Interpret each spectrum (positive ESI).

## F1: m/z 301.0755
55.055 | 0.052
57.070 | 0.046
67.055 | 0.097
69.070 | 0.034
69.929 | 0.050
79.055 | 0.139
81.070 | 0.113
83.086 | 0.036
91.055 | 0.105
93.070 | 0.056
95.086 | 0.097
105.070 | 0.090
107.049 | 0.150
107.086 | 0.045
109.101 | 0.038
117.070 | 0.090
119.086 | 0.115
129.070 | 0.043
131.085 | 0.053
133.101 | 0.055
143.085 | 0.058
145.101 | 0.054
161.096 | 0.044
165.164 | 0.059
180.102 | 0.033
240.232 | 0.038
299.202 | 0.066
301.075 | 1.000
Low-mass fragments fit 145.101 C11H13+, 133.101 C10H13+, 131.085 C10H11+, 129.070 C10H9+, 119.086 C9H11+, 117.070 C9H9+, 109.101 C8H13+, 107.086 C8H11+, 107.049 C7H7O+, 105.070 C8H9+, 95.086 C7H11+, 93.070 C7H9+, 91.055 C7H7+, 83.086 C6H11+, 81.070 C6H9+, 79.055 C6H7+, 69.070 C5H9+, 67.055 C5H7+, 57.070 C4H9+, 55.055 C4H7+. Often a marker: 91.055 (benzyl or tropylium); isomers are possible. Candidate ion formulas, none certain: C14H13N4O2S+ 0.47; C13H17O6S+ 0.14. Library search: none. Retention 2.7 min.

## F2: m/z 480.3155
67.055 | 0.109 = C5H7+
75.027 | 1.000 = C3H7S+
81.070 | 0.158 = C6H9+
86.097 | 0.108 = C5H12N+
92.053 | 0.137 = C3H10NS+
93.070 | 0.144 = C7H9+
95.086 | 0.148 = C7H11+
104.107 | 0.168 = C5H14NO+
105.070 | 0.141 = C8H9+
107.086 | 0.105 = C8H11+
119.086 | 0.118 = C9H11+
126.022 | 0.479 = C2H8NO3S+
133.101 | 0.096 = C10H13+
145.101 | 0.122 = C11H13+
157.101 | 0.101 = C12H13+
159.117 | 0.117 = C12H15+
184.073 | 0.116 = C9H12O4+•
199.148 | 0.102 = C15H19+
209.132 | 0.150 = C16H17+
227.143 | 0.107 = C16H19O+
335.236 | 0.130 = C24H31O+
337.251 | 0.199
339.290 | 0.131 = C21H39O3+
426.283 | 0.119 = C27H40NOS+
444.293 | 0.172 = C27H42NO2S+
462.264 | 0.164
462.307 | 0.161
480.322 | 0.130
Tentative composition C27H46NO4S+. Likely class: Steroids and steroid derivatives. This scan alone may not settle the call. Estimated probability 0.89. Retention 2.7 min.

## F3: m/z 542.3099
58.066 | 0.104 = C3H8N+
59.074 | 0.131
60.081 | 0.109 = C3H10N+
86.097 | 0.378 = C5H12N+
104.107 | 0.551 = C5H14NO+
125.000 | 0.218 = C2H6O4P+
184.073 | 1.000 = C5H15NO4P+
185.077 | 0.047
299.112 | 0.091
312.120 | 0.043 = C11H23NO7P+
412.209 | 0.040 = C17H35NO8P+
A weak lead: PC 16:0;O2, C24H48NO10P, [M+H]+. Estimated probability 0.54. Retention 2.8 min.

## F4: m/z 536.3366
60.081 | 0.179 = C3H10N+
71.074 | 0.059
86.097 | 0.556 = C5H12N+
104.107 | 0.995 = C5H14NO+
105.111 | 0.063
125.000 | 0.291 = C2H6O4P+
184.073 | 1.000 = C5H15NO4P+
185.077 | 0.051
518.324 | 0.270 = C26H49NO7P+
519.327 | 0.078
Ion C26H51NO8P+, likely [M+H]+ of C26H50NO8P; structure open. Likely class: Glycerophospholipids. Estimated probability 0.97. Retention 2.7 min.

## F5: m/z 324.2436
121.089 | 0.010
122.097 | 0.015 = C8H12N+
150.128 | 0.051 = C10H16N+
175.123 | 0.202 = C11H15N2+
176.126 | 0.018
280.180 | 0.213 = C18H22N3+
281.183 | 0.036
294.195 | 0.029
324.243 | 1.000 = C21H30N3+ (precursor)
[M+H]+ of C21H29N3, probably 4-[4-(diethylamino)benzenecarboximidoyl]-N,N-diethylaniline, CCN(CC)c1ccc(C(=N)c2ccc(N(CC)CC)cc2)cc1. Likely class: Benzene and substituted derivatives. Estimated probability 0.72. Retention 2.7 min.
Ranked candidates for C21H29N3 [M+H]+: 72% 4-[4-(diethylamino)benzenecarboximidoyl]-N,N-diethylaniline, CCN(CC)c1ccc(C(=N)c2ccc(N(CC)CC)cc2)cc1; 3% 4-[[4-(diethylamino)phenyl]iminomethyl]-N,N-diethylaniline, CCN(CC)c1ccc(C=Nc2ccc(N(CC)CC)cc2)cc1; 25% something else

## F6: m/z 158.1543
57.071 | 0.167 = C4H9+
74.938 | 0.032
102.092 | 0.445 = C5H12NO+
103.095 | 0.023
115.964 | 0.063
117.960 | 0.028
158.154 | 1.000 = C9H20NO+ (precursor)
Ion C9H20NO+, likely [M+H]+ of C9H19NO; structure open. Estimated probability 0.85. Retention 2.7 min.

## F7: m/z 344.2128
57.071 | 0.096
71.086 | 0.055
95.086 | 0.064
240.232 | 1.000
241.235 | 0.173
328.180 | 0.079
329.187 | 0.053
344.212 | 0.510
Tentative composition C23H26N3+. This scan alone may not settle the call. Much of the strong signal is not assigned to this ion. Retention 2.7 min.

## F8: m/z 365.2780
55.055 | 0.059 = C4H7+
57.071 | 0.102 = C4H9+
67.055 | 0.104 = C5H7+
69.071 | 0.074 = C5H9+
70.066 | 0.056 = C4H8N+
71.086 | 0.063 = C5H11+
72.081 | 0.044 = C4H10N+
79.055 | 0.083 = C6H7+
81.070 | 0.153 = C6H9+
83.086 | 0.037 = C6H11+
84.081 | 0.071 = C5H10N+
91.055 | 0.078 = C7H7+
93.070 | 0.104 = C7H9+
95.086 | 0.119 = C7H11+
105.070 | 0.066 = C8H9+
107.086 | 0.076 = C8H11+
109.101 | 0.066 = C8H13+
119.085 | 0.071 = C9H11+
126.053 | 0.253 = C4H9NNaO2+
131.085 | 0.058 = C10H11+
133.101 | 0.039 = C10H13+
145.101 | 0.041 = C11H13+
240.232 | 0.184 = C15H30NO+
262.214 | 0.181 = C15H29NNaO+
296.294 | 0.115
307.271 | 0.211 = C17H36N2NaO+
308.274 | 0.042
365.276 | 1.000 = C19H38N2NaO3+ (precursor)
Likely Lauramidopropyl betaine, CCCCCCCCCCCC(=O)NCCC[N+](C)(C)CC(=O)[O-] or a close isomer (C19H38N2O3, [M+Na]+). Estimated probability 0.87. Retention 2.7 min.
Ranked candidates for C19H38N2O3 [M+Na]+: 87% Lauramidopropyl betaine, CCCCCCCCCCCC(=O)NCCC[N+](C)(C)CC(=O)[O-]; 13% something else

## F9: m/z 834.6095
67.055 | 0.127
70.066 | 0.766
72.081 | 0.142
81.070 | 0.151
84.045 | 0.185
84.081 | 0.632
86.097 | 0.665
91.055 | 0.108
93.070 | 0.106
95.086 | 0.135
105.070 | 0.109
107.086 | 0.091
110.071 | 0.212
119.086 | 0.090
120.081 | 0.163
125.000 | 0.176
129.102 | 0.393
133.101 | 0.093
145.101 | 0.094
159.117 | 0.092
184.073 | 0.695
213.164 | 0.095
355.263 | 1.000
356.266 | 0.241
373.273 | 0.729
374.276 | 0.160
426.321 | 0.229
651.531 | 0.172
Low-mass fragments fit 159.117 C12H15+, 145.101 C11H13+, 133.101 C10H13+, 120.081 C8H10N+, 119.086 C9H11+, 110.071 C5H8N3+, 107.086 C8H11+, 105.070 C8H9+, 95.086 C7H11+, 93.070 C7H9+, 91.055 C7H7+, 86.097 C5H12N+, 84.081 C5H10N+, 84.045 C4H6NO+, 81.070 C6H9+, 72.081 C4H10N+, 70.066 C4H8N+, 67.055 C5H7+. Often a marker: 120.081 (phenylalanine immonium), 110.071 (histidine immonium), 84.081 (lysine or pipecolate immonium); isomers are possible. No formula scored well. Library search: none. Retention 2.7 min.

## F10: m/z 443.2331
57.071 | 0.038 = C4H9+
58.066 | 0.049 = C3H8N+
67.055 | 0.030 = C5H7+
69.071 | 0.026 = C5H9+
72.081 | 0.032 = C4H10N+
81.070 | 0.062 = C6H9+
84.081 | 0.143 = C5H10N+
93.070 | 0.035 = C7H9+
95.086 | 0.069 = C7H11+
107.086 | 0.038 = C8H11+
109.101 | 0.053 = C8H13+
112.112 | 0.358 = C7H14N+
113.116 | 0.034
119.085 | 0.034 = C9H11+
121.101 | 0.033 = C9H13+
129.139 | 0.281 = C7H17N2+
133.102 | 0.031 = C10H13+
135.117 | 0.025 = C10H15+
147.117 | 0.027 = C11H15+
296.294 | 0.249
297.298 | 0.071
367.367 | 0.116
368.371 | 0.039
399.170 | 0.369 = C25H23N2O3+
400.173 | 0.082
413.186 | 0.029 = C26H25N2O3+
441.452 | 0.262
443.232 | 1.000 = C28H31N2O3+ (precursor)
Tentative composition C28H31N2O3+. Estimated probability 0.73. Retention 2.8 min.

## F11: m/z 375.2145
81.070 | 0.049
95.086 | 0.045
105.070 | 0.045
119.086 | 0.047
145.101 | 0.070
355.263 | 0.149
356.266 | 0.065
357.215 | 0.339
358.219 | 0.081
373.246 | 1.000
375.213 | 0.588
Tentative composition C20H32NaO5+. Much of the strong signal is not assigned to this ion. Retention 2.8 min.

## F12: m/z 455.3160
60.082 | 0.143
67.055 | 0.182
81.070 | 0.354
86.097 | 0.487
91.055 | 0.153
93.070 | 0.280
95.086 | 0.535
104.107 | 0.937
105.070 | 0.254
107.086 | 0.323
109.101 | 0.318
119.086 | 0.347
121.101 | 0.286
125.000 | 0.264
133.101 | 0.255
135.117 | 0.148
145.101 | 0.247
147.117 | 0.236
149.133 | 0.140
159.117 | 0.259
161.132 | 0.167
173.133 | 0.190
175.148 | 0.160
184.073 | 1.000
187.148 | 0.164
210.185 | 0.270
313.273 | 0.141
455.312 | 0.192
Low-mass fragments fit 173.133 C13H17+, 161.132 C12H17+, 159.117 C12H15+, 149.133 C11H17+, 147.117 C11H15+, 145.101 C11H13+, 135.117 C10H15+, 133.101 C10H13+, 121.101 C9H13+, 119.086 C9H11+, 109.101 C8H13+, 107.086 C8H11+, 105.070 C8H9+, 104.107 C5H14NO+, 95.086 C7H11+, 93.070 C7H9+, 91.055 C7H7+, 86.097 C5H12N+, 81.070 C6H9+, 67.055 C5H7+, 60.082 C3H10N+. Often a marker: 104.107 (choline), 91.055 (benzyl or tropylium); isomers are possible. No formula scored well. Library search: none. Retention 2.8 min.

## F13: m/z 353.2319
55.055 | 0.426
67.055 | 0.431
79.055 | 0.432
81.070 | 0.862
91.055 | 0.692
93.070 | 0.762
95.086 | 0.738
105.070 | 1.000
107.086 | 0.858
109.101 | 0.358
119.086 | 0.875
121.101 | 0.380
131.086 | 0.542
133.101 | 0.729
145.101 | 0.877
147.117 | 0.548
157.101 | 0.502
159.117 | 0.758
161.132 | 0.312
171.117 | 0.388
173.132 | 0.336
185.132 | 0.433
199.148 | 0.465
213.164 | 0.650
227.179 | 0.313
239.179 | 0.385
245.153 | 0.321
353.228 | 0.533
Candidate ion formulas, none certain: C20H33O5+ 0.81. Under C20H33O5+: fragments: 239.179 C18H23+, 227.179 C17H23+, 185.132 C14H17+, 173.132 C13H17+, 171.117 C13H15+, 161.132 C12H17+, 159.117 C12H15+, 157.101 C12H13+, 147.117 C11H15+, 145.101 C11H13+, 133.101 C10H13+, 131.086 C10H11+, 121.101 C9H13+, 119.086 C9H11+, 109.101 C8H13+, 107.086 C8H11+, 105.070 C8H9+, 95.086 C7H11+, 93.070 C7H9+, 91.055 C7H7+, 81.070 C6H9+, 79.055 C6H7+, 67.055 C5H7+, 55.055 C4H7+. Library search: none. Retention 2.7 min.

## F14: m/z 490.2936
60.081 | 0.127 = C3H10N+
67.055 | 0.050 = C5H7+
71.073 | 0.053
81.070 | 0.050 = C6H9+
84.081 | 0.041 = C5H10N+
86.097 | 0.459 = C5H12N+
95.086 | 0.041 = C7H11+
104.107 | 0.707 = C5H14NO+
112.112 | 0.070 = C7H14N+
125.000 | 0.247 = C2H6O4P+
129.139 | 0.058
146.982 | 0.044
184.073 | 1.000 = C5H15NO4P+
490.291 | 0.158 = C24H45NO7P+ (precursor)
Probably LPC 16:3, C24H44NO7P, as [M+H]+. Estimated probability 0.82. Retention 2.8 min.

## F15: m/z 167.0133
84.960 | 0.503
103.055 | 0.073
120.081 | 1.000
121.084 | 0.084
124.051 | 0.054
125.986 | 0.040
Reads as inorganic or metal-containing ion. This scan alone may not settle the call. Estimated probability 0.78. Retention 2.7 min.

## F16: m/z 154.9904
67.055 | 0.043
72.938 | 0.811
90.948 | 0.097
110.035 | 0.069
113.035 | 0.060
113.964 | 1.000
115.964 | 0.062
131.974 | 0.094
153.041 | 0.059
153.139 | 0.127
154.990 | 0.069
Likely iron adduct ion: FeC4H7N2O+. Estimated probability 0.94. Retention 2.8 min.

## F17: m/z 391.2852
57.071 | 0.117 = C4H9+
67.055 | 0.165 = C5H7+
69.070 | 0.083 = C5H9+
71.086 | 0.152 = C5H11+
79.055 | 0.105 = C6H7+
81.070 | 0.247 = C6H9+
91.055 | 0.106 = C7H7+
93.070 | 0.151 = C7H9+
95.086 | 0.177 = C7H11+
105.070 | 0.241 = C8H9+
107.086 | 0.134 = C8H11+
109.101 | 0.078 = C8H13+
119.086 | 0.122 = C9H11+
121.101 | 0.085 = C9H13+
131.086 | 0.092 = C10H11+
133.101 | 0.141 = C10H13+
135.117 | 0.088 = C10H15+
145.101 | 0.124 = C11H13+
147.117 | 0.108 = C11H15+
149.023 | 1.000 = C8H5O3+
150.027 | 0.088
159.117 | 0.274 = C12H15+
167.034 | 0.084 = C8H7O4+
173.133 | 0.079 = C13H17+
337.252 | 0.093
355.262 | 0.463 = C24H35O2+
356.266 | 0.113
373.273 | 0.298 = C24H37O3+
Ion formula C24H39O4+; adduct and structure open. This scan alone may not settle the call. Estimated probability 0.97. Retention 2.7 min.

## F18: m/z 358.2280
67.055 | 0.015 = C5H7+
79.055 | 0.015 = C6H7+
81.070 | 0.029 = C6H9+
88.022 | 0.013
91.055 | 0.013 = C7H7+
93.070 | 0.019 = C7H9+
95.086 | 0.019 = C7H11+
105.070 | 0.016 = C8H9+
107.086 | 0.018 = C8H11+
116.053 | 0.017
119.086 | 0.014 = C9H11+
133.101 | 0.014 = C10H13+
135.117 | 0.012 = C10H15+
145.101 | 0.012 = C11H13+
161.133 | 0.016 = C12H17+
237.138 | 0.022
342.196 | 0.243 = C23H24N3+
343.201 | 0.098
344.205 | 0.015
356.265 | 0.042
358.227 | 1.000 = C24H28N3+ (precursor)
Tentative composition C24H28N3+. Estimated probability 0.69. Retention 2.7 min.
Ranked candidates for C24H28N3 [M]+: 30% CNc1ccc(C(=C2C=CC(=[N+](C)C)C=C2)c2ccc(N(C)C)cc2)cc1; 70% something else

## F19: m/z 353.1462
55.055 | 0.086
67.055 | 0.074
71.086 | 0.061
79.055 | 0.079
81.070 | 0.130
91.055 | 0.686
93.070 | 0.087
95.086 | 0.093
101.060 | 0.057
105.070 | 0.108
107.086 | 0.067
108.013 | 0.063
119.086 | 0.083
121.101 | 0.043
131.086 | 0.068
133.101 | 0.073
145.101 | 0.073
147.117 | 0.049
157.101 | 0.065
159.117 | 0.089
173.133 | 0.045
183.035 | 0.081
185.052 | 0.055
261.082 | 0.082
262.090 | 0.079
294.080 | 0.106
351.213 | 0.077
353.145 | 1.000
Ion formula C25H22P+; adduct and structure open. Retention 2.7 min.

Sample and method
Source: Mus musculus
Acquired on: Q Exactive Plus
Study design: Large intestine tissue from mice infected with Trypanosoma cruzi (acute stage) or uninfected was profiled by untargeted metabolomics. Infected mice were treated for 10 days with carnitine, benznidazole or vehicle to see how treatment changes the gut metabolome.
Run details: health: acute Chagas disease (T. cruzi infected); intestine segment position: C; material: large intestine tissue; time: 10 days of treatment; treatment: carnitine
Dataset: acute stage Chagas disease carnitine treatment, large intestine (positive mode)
